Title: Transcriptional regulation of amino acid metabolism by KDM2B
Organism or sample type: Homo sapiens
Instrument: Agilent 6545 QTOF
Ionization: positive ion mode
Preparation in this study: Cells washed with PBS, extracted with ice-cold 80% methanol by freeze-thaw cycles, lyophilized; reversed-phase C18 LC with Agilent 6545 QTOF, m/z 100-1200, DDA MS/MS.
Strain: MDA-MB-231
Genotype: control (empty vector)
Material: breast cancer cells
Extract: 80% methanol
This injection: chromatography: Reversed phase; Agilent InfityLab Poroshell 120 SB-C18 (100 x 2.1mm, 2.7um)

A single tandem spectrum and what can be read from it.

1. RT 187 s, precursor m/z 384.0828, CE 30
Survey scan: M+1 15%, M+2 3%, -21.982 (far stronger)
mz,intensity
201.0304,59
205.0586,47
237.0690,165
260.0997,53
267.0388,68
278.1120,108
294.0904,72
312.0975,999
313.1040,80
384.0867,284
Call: Tentative composition C13H19N3NaO7S+. This ion alone may not settle the call.
